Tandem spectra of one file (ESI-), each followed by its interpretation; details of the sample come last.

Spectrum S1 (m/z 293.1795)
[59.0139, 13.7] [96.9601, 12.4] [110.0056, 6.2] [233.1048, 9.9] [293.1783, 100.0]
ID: Best ion formula, uncertain: C14H29O4S-. The spectrum may be mixed. Eluted at 99 s. CE 30.
Candidates for C14H30O4S [M-H]-, with the chance of each: sodium-tetradecyl-sulfate, CCCCC(CC)CCC(CC(C)C)OS(=O)(=O)O, p=0.48 | not listed, p=0.52

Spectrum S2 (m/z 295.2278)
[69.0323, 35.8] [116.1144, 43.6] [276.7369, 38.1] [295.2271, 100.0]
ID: Composition C18H31O3-; not identified further. This scan alone may not settle the call. The spectrum may be mixed. Eluted at 98 s. CE 30.

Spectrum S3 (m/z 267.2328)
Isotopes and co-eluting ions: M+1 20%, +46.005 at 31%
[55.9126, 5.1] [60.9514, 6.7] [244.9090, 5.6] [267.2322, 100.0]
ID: Composition C17H31O2-; not identified further. This scan alone may not settle the call. Eluted at 100 s. CE 30.

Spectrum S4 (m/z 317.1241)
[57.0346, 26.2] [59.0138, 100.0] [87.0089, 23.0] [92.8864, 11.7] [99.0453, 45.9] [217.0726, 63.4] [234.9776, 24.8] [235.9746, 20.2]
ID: Composition C14H21O8-; not identified further. This scan alone may not settle the call. The spectrum may be mixed. Eluted at 99 s. CE 30.

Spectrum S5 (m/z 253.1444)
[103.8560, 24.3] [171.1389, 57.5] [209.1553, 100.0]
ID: Fragment formulas: 209.1553 C13H21O2-, 171.1389 C10H19O2-. Ion C14H21O4-, likely [M-H]- of C14H22O4; structure open. The spectrum may be mixed. Eluted at 99 s. CE 30.
Candidates for C14H22O4 [M-H]-, with the chance of each: C=C1C(=O)OC(CCCCCCCC)C1C(=O)O, p=0.26 | 4-methyl-2-octyl-5-oxo-2H-furan-3-carboxylic acid, CCCCCCCCC1OC(=O)C(C)=C1C(=O)O, p=0.04 | not listed, p=0.70

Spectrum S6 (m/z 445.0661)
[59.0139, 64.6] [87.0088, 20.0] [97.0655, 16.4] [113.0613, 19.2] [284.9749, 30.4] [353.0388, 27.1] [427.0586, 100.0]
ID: Likely metal adduct ion. The spectrum may be mixed. Eluted at 98 s. CE 30.

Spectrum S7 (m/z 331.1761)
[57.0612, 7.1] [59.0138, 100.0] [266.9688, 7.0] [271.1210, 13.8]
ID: Composition C16H27O7-; not identified further. This scan alone may not settle the call. The spectrum may be mixed. Eluted at 99 s. CE 30.

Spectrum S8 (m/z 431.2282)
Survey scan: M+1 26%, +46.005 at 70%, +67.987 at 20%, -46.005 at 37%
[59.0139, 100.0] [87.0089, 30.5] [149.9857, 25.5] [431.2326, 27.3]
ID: Best ion formula, uncertain: C21H35O9-. This scan alone may not settle the call. Eluted at 99 s. CE 30.

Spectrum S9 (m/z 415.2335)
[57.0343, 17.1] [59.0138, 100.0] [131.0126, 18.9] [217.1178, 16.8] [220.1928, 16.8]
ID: Composition C21H35O8-; not identified further. This scan alone may not settle the call. The spectrum may be mixed. Eluted at 99 s. CE 30.

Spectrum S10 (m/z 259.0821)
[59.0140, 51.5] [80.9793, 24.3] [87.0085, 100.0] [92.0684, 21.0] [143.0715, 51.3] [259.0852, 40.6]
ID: Best ion formula, uncertain: C11H15O7-. The spectrum may be mixed. Eluted at 99 s. CE 30.
Candidates for C11H16O7 [M-H]-, with the chance of each: CC(=O)OC1C(C)OC(O)(C(C)=O)C1(O)C(C)=O, p=0.18 | CC(=O)C1(O)OC(C)C(O)(C(C)=O)C1(O)C(C)=O, p=0.07 | C=C(CCCCOC(=O)C(O)CC(=O)O)C(=O)O, p=0.07 | not listed, p=0.68

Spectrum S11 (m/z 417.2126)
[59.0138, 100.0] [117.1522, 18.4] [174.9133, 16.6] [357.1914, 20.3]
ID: Best ion formula, uncertain: C20H33O9-. The spectrum may be mixed. Eluted at 100 s. CE 30.

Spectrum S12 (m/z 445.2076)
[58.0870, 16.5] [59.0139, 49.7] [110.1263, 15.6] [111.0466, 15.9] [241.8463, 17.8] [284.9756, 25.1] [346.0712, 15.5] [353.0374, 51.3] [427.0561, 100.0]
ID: Best ion formula, uncertain: C21H33O10-. This ion alone may not settle the call. Much of the strong signal is not assigned to this ion. The spectrum may be mixed. Eluted at 99 s. CE 30.

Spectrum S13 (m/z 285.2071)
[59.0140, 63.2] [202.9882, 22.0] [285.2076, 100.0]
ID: Best ion formula, uncertain: C16H29O4-. The spectrum may be mixed. Eluted at 99 s. CE 30.

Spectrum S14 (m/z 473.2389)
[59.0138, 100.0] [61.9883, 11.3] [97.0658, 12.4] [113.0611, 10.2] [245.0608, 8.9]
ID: Best ion formula, uncertain: C23H37O10-. This ion alone may not settle the call. The spectrum may be mixed. Eluted at 99 s. CE 30.

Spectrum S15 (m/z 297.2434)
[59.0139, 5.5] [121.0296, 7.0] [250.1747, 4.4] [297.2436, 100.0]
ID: Best ion formula, uncertain: C18H33O3-. The spectrum may be mixed. Eluted at 98 s. CE 30.

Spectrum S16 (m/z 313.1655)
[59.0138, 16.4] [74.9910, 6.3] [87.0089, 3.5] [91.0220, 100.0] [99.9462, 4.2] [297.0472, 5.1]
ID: Best ion formula, uncertain: C16H25O6-. This scan alone may not settle the call. Much of the strong signal is not assigned to this ion. The spectrum may be mixed. Eluted at 99 s. CE 30.

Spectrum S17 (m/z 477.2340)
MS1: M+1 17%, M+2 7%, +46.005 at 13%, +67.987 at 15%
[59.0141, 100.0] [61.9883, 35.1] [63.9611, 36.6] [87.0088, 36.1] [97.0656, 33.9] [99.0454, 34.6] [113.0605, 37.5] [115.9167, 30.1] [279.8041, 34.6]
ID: Best ion formula, uncertain: C22H37O11-. This scan alone may not settle the call. Eluted at 98 s. CE 30.

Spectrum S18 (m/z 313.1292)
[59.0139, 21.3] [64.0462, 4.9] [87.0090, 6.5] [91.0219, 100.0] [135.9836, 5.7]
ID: Best ion formula, uncertain: C15H21O7-. This scan alone may not settle the call. Much of the strong signal is not assigned to this ion. The spectrum may be mixed. Eluted at 100 s. CE 30.

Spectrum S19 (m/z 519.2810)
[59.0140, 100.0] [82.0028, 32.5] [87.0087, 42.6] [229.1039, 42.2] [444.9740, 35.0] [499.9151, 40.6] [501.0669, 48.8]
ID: Best ion formula, uncertain: C25H43O11-. This ion alone may not settle the call. The spectrum may be mixed. Eluted at 98 s. CE 30.

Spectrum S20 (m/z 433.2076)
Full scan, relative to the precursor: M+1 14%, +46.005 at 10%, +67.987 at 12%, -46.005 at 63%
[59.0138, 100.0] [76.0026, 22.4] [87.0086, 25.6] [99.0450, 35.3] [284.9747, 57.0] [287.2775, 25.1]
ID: Best ion formula, uncertain: C20H33O10-. This scan alone may not settle the call. Eluted at 99 s. CE 30.

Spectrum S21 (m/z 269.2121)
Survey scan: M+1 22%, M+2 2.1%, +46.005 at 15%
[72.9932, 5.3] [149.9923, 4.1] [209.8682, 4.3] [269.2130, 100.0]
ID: Best ion formula, uncertain: C16H29O3-. Eluted at 100 s. CE 30.

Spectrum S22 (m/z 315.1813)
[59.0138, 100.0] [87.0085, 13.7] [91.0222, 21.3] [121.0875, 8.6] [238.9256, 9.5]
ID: Composition C16H27O6-; not identified further. This scan alone may not settle the call. The spectrum may be mixed. Eluted at 100 s. CE 30.

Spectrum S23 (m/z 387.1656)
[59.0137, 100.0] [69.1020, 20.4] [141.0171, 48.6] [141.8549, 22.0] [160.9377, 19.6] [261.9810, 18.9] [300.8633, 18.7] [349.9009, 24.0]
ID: Composition C18H27O9-; not identified further. This scan alone may not settle the call. Much of the strong signal is not assigned to this ion. The spectrum may be mixed. Eluted at 98 s. CE 30.

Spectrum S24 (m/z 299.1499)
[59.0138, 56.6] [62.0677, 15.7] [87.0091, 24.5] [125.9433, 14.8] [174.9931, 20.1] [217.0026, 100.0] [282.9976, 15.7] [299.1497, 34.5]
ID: Composition C15H23O6-; not identified further. This ion alone may not settle the call. The spectrum may be mixed. Eluted at 100 s. CE 30.

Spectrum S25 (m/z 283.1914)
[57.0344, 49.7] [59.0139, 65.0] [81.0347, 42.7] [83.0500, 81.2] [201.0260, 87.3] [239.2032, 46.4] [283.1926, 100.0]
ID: Composition C16H27O4-; not identified further. This scan alone may not settle the call. The spectrum may be mixed. Eluted at 99 s. CE 30.

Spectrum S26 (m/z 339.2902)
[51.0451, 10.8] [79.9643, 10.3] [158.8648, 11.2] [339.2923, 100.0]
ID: Best ion formula, uncertain: C21H39O3-. This scan alone may not settle the call. The spectrum may be mixed. Eluted at 99 s. CE 30.

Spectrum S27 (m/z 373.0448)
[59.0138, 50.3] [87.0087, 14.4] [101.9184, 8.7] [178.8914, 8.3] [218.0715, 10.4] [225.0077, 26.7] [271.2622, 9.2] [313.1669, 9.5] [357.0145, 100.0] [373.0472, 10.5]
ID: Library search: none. Tentative formulas, best first: C15H18ClN2O3S2- (score 0.24, explains 71%); C12H13N4O8S- (score 0.09, explains 63%). The spectrum may be mixed. Eluted at 99 s. CE 30.

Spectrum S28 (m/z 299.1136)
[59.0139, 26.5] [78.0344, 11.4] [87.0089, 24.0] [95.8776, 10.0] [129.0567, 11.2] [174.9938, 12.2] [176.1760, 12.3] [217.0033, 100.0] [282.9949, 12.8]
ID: Best ion formula, uncertain: C14H19O7-. This ion alone may not settle the call. The spectrum may be mixed. Eluted at 99 s. CE 30.

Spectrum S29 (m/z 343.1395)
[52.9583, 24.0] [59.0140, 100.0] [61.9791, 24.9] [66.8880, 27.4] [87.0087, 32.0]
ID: Best ion formula, uncertain: C16H23O8-. The spectrum may be mixed. Eluted at 99 s. CE 30.

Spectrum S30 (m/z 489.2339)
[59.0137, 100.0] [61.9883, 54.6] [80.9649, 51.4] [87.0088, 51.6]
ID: Best ion formula, uncertain: C23H37O11-. The spectrum may be mixed. Eluted at 98 s. CE 30.

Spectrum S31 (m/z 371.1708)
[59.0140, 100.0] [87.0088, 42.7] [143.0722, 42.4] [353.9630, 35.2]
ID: Best ion formula, uncertain: C18H27O8-. The spectrum may be mixed. Eluted at 100 s. CE 30.

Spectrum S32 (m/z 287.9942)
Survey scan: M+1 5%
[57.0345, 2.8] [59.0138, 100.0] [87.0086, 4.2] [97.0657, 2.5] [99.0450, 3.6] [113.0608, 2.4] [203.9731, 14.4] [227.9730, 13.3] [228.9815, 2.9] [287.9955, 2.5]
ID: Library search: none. Tentative formulas, best first: C8H8N3O5P2- (score 0.47, explains 70%). Precursor loses C2H4O2 to 227.9730. Eluted at 98 s. CE 30.

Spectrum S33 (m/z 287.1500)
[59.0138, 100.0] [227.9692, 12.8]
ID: Composition C14H23O6-; not identified further. This scan alone may not settle the call. The spectrum may be mixed. Eluted at 99 s. CE 30.

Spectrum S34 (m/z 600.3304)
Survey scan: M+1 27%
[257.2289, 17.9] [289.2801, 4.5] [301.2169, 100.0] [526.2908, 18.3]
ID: A weak lead: LPC 20:5, C28H48NO7P, [M+CH3COO]-. Eluted at 100 s. CE 30.

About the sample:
Source: Caenorhabditis elegans
Mass spectrometer: Thermo Orbitrap ID-X Tribrid
Material: whole worms (day 1 adults)
Method: negative mode lipidomics, C18
Genotype: osm-8(dr170) mutant
Medium: NGM plates with OP50, 51 mM NaCl
Time: day 1 adult
This injection: sample source: C.Elegans tissue
Dataset: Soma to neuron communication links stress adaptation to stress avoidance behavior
